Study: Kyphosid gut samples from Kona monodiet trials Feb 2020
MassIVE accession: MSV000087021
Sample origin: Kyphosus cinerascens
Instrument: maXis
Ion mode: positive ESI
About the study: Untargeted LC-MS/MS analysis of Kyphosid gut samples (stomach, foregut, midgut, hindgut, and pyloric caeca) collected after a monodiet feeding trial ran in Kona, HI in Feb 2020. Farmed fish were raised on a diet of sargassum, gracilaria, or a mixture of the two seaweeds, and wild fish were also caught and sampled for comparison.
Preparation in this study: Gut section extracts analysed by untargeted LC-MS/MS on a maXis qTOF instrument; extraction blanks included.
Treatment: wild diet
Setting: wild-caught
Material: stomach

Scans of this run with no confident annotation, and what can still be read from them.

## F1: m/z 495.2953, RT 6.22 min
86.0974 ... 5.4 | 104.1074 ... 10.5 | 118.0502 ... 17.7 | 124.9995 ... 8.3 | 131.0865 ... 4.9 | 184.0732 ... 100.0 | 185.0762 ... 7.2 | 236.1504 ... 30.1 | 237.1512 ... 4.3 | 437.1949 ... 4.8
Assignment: Low-mass fragments fit 118.0502 C4H8NO3+, 104.1074 C5H14NO+, 86.0974 C5H12N+.

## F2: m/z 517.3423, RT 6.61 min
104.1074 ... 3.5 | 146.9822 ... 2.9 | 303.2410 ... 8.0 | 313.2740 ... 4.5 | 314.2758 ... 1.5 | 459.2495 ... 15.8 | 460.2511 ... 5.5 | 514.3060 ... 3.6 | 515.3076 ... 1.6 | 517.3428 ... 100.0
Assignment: Low-mass fragments fit 104.1074 C5H14NO+.

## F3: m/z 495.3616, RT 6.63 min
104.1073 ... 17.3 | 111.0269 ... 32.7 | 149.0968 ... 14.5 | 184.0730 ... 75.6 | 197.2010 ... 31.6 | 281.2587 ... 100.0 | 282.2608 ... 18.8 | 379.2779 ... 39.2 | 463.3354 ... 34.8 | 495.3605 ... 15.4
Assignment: Losses from the precursor: CH4O to 463.3354. Low-mass fragments fit 149.0968 C10H13O+, 104.1073 C5H14NO+.

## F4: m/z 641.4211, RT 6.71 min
121.1014 ... 32.7 [C9H13+] | 145.1008 ... 30.9 [C11H13+] | 157.1013 ... 35.6 [C12H13+] | 165.0916 ... 54.1 [C10H13O2+] | 203.1434 ... 59.9 [C14H19O+] | 215.1420 ... 31.3 | 221.1531 ... 60.9 [C14H21O2+] | 549.3569 ... 99.4 [C35H49O5+ (loss of C7H8)] | 550.3632 ... 40.8 | 641.4194 ... 100.0 [precursor]
Assignment: The ion is C42H57O5+. A better scan would help confirm this. Estimated probability 0.90.
Ranked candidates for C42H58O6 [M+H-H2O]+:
  Fucoxanthin, CC(=O)OC1CC(C)(C)C(=C=CC(C)=CC=CC(C)=CC=CC=C(C)C=CC=C(C)C(=O)CC23OC2(C)CC(O)CC3(C)C)C(C)(O)C1 (0.18)
  none of these (0.82)

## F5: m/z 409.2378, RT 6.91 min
117.0704 ... 21.0 [C9H9+] | 131.0848 ... 19.0 [C10H11+] | 139.0390 ... 37.3 [C7H7O3+] | 143.0855 ... 13.9 [C11H11+] | 145.1011 ... 34.6 [C11H13+] | 153.0185 ... 100.0 [C7H5O4+] | 159.1162 ... 24.7 [C12H15+] | 165.0543 ... 14.5 [C9H9O3+] | 181.0498 ... 12.6 [C9H9O4+] | 241.1953 ... 17.5 [C18H25+]
Assignment: Ion formula probably C26H33O4+. Estimated probability 0.65.

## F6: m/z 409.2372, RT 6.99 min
117.0696 ... 15.5 [C9H9+] | 129.0698 ... 13.9 [C10H9+] | 131.0857 ... 22.1 [C10H11+] | 139.0385 ... 32.0 [C7H7O3+] | 143.0869 ... 12.5 | 145.1011 ... 20.9 [C11H13+] | 153.0182 ... 100.0 [C7H5O4+] | 159.1171 ... 16.3 [C12H15+] | 199.1472 ... 11.0 | 241.1956 ... 21.5 [C18H25+]
Assignment: Ion formula probably C26H33O4+. Estimated probability 0.65.

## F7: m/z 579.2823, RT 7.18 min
115.0382 ... 7.7 [C5H7O3+] | 149.0207 ... 6.5 | 212.9831 ... 3.2 | 230.9938 ... 14.0 | 249.0033 ... 13.6 | 341.0525 ... 16.4 | 353.2669 ... 100.0 [C19H38NaO4+] | 354.2701 ... 19.7 | 445.2995 ... 2.3 | 579.2793 ... 8.3 [precursor]
Assignment: Likely the lipid SQMG 16:0 (C25H48O11S, [M+Na]+). Estimated probability 0.75.

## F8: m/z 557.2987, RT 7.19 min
95.0865 ... 8.7 [C7H11+] | 109.1030 ... 11.8 | 221.2271 ... 5.9 [C16H29+] | 239.2373 ... 44.6 [C16H31O+] | 240.2392 ... 12.3 | 257.2487 ... 11.7 [C16H33O2+] | 313.2740 ... 100.0 [C19H37O3+] | 314.2784 ... 23.7 | 331.2863 ... 6.1 [C19H39O4+] | 555.3069 ... 17.3
Assignment: A weak lead: SQMG 16:0, C25H48O11S, [M+H]+. Estimated probability 0.65.

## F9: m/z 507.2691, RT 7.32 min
176.9914 ... 5.8 | 195.0022 ... 100.0 [C3H9NaO6P+] | 196.0052 ... 5.4 | 313.2721 ... 50.0 | 314.2765 ... 12.4 | 367.3230 ... 12.1 | 444.3066 ... 7.2 | 504.3311 ... 9.1 | 505.3333 ... 8.0 | 507.2723 ... 4.7 [precursor]
Assignment: Likely the lipid LPG 16:0 (C22H45O9P, [M+Na]+). A better scan would help confirm this. Estimated probability 0.77.

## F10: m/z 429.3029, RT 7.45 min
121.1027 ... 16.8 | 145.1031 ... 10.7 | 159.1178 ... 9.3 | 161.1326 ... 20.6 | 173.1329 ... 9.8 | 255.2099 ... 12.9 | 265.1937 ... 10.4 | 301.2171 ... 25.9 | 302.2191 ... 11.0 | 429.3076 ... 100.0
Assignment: Low-mass fragments fit 173.1329 C13H17+, 161.1326 C12H17+, 159.1178 C12H15+.

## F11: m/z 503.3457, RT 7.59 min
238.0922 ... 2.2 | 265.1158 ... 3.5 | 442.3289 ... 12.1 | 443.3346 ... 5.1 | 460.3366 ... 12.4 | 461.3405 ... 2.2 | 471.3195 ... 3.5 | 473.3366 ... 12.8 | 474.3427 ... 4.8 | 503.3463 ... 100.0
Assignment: Losses from the precursor: CH2O to 473.3366, CH4O to 471.3195.

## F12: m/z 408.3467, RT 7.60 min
95.0863 ... 10.3 [C7H11+] | 111.0810 ... 65.4 [C7H11O+] | 135.1172 ... 42.7 [C10H15+] | 152.1440 ... 37.8 [C10H18N+] | 153.1278 ... 75.4 [C10H17O+] | 154.1308 ... 8.1 | 170.1542 ... 100.0 [C10H20NO+] | 171.1576 ... 9.1 | 376.3202 ... 65.2 [C24H42NO2+ (loss of CH4O)] | 377.3267 ... 19.2
Assignment: Likely formula C25H45NO3 ([M+H]+, ion C25H46NO3+). Estimated probability 0.78.

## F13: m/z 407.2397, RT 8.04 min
91.0566 ... 13.4 | 105.0707 ... 10.5 [C8H9+] | 119.0851 ... 9.4 [C9H11+] | 131.0863 ... 12.8 [C10H11+] | 133.1014 ... 9.6 [C10H13+] | 139.0388 ... 27.7 [C7H7O3+] | 145.1004 ... 9.4 [C11H13+] | 153.0190 ... 100.0 [C7H5O4+] | 165.0527 ... 13.8 [C7H10NaO3+] | 181.0486 ... 8.0
Assignment: Ion formula probably C21H36NaO6+. A better scan would help confirm this. Estimated probability 0.62.

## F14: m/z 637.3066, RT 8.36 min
239.0454 ... 6.6 [C4H17O7P2+] | 337.0251 ... 20.3 | 393.0873 ... 22.8 [C15H23O8P2+] | 394.0863 ... 8.7 | 453.2403 ... 7.4 | 525.1796 ... 34.9 [C25H35O8P2+] | 526.1890 ... 13.0 [C25H36O8P2+•] | 581.2418 ... 100.0 [C29H43O8P2+ (loss of C4H8)] | 582.2450 ... 21.3 | 637.3032 ... 20.8 [precursor]
Assignment: Ion formula probably C33H51O8P2+. Estimated probability 0.58.
Ranked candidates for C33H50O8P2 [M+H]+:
  CC(C)(C)c1ccc(OP2(=O)OCC3(CO2)COP(=O)(Oc2ccc(C(C)(C)C)cc2C(C)(C)C)OC3)c(C(C)(C)C)c1 (0.47)
  none of these (0.53)

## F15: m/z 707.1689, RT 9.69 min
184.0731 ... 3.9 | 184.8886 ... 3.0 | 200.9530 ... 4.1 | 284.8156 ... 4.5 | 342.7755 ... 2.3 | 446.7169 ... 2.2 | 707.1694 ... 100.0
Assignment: Reads as siloxane background ion. A better scan would help confirm this. Estimated probability 0.92.
